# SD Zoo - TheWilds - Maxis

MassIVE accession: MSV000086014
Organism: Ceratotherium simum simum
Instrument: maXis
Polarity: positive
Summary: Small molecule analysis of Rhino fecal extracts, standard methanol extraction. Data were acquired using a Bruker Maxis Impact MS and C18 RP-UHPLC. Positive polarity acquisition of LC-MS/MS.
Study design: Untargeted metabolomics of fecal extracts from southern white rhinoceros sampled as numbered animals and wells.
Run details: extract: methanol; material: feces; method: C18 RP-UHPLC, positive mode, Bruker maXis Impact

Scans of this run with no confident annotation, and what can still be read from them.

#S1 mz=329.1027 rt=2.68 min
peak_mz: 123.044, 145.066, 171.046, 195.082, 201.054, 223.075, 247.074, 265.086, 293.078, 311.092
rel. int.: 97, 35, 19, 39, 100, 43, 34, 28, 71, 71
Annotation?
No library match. No formula scored well. Precursor loses H2O to 311.092, CH2O2 + H2O to 265.086.

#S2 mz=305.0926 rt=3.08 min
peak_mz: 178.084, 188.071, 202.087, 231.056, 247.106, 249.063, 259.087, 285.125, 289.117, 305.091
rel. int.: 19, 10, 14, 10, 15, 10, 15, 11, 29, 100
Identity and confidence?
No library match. No formula scored well. Precursor loses CH2O2 to 259.087.

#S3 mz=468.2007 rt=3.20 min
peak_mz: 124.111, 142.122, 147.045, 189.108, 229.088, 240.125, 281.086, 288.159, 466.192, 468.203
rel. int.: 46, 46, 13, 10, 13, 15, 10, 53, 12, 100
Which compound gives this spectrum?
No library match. No formula scored well.

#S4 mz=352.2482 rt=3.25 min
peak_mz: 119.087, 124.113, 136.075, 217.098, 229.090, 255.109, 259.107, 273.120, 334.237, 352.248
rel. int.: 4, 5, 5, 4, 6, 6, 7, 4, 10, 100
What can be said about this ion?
Tentative composition C20H34NO4+.

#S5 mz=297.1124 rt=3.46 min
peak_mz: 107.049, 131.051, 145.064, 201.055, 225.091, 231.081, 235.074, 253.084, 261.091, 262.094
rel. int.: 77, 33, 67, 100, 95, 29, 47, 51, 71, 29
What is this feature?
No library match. No formula scored well. Precursor loses 2 H2O to 261.091.

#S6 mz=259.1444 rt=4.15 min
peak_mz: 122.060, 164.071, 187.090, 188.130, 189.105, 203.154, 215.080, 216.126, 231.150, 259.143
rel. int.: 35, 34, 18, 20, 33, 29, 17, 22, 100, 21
ann: C7H8NO+, C9H10NO2+ (loss of C6H9N), -, C12H16N2+•, -, C13H19N2+ (loss of C2O2), -, C13H16N2O+•, C14H19N2O+ (loss of CO), precursor
What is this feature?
Tentative composition C15H19N2O2+.

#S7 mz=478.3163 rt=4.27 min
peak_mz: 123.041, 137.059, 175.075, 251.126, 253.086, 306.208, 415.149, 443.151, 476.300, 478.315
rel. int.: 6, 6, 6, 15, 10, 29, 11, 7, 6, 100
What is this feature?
Tentative composition C27H44NO6+.

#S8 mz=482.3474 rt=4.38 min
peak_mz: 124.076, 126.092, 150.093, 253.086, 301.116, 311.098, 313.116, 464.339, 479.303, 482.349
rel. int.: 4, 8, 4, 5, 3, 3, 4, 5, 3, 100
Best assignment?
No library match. No formula scored well. Low-mass fragments fit 126.092 C7H12NO+, 124.076 C7H10NO+.

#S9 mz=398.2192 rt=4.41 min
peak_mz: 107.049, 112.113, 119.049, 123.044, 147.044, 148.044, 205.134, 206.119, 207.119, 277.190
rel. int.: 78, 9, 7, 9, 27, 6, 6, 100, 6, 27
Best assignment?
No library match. No formula scored well.

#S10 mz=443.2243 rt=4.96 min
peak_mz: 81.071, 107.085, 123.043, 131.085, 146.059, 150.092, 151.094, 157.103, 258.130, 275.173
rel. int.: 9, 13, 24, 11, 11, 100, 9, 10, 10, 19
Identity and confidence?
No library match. No formula scored well. Low-mass fragments fit 150.092 C9H12NO+.

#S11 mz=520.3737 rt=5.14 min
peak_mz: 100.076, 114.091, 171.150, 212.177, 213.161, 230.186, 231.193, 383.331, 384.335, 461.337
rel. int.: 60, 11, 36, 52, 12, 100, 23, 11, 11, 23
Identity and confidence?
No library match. Formula candidates: C29H50N3O5+, score 0.17. Low-mass fragments fit 171.150 C9H19N2O+, 100.076 C5H10NO+.

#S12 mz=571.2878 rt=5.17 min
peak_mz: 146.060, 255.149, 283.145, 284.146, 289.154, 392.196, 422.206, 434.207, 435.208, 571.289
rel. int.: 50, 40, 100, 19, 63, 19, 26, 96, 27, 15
ann: C9H8NO+, C16H19N2O+, C17H19N2O2+, -, C16H21N2O3+, C23H26N3O3+, -, C25H28N3O4+, -, -
What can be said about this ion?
Tentative composition C33H39N4O5+.

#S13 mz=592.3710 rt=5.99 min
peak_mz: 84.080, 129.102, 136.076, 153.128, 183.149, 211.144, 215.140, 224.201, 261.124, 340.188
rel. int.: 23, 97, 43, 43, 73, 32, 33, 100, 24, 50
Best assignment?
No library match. No formula scored well. Low-mass fragments fit 153.128 C10H17O+, 136.076 C8H10NO+, 84.080 C5H10N+. Commonly read as 136.076 (tyrosine immonium), 84.080 (lysine or pipecolate immonium), though other structures fit.

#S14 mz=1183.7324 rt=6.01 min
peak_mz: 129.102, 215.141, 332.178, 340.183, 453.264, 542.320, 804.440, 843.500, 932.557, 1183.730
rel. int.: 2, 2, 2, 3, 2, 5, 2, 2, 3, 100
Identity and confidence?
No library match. No formula scored well. Low-mass fragments fit 129.102 C6H13N2O+.

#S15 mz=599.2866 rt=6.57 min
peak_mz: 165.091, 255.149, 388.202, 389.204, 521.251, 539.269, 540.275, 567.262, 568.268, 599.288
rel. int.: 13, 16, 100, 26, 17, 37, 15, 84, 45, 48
ann: C10H13O2+, C16H19N2O+, C24H26N3O2+, -, C29H35N3O6+•, -, -, C33H35N4O5+ (loss of CH4O), C33H36N4O5+•, precursor
Best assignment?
Tentative composition C34H39N4O6+.

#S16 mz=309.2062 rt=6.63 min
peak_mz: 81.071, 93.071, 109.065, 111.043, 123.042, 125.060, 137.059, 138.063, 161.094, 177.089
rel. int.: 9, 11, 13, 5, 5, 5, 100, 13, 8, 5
ann: C6H9+, -, C7H9O+, -, -, C7H9O2+, C8H9O2+, -, -, -
What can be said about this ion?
Ion C18H29O4+, likely [M+H]+ of C18H28O4; structure open.

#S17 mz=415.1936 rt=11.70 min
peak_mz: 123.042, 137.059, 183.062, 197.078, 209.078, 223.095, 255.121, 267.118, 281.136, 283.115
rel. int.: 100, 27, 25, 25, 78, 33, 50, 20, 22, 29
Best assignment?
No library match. No formula scored well.
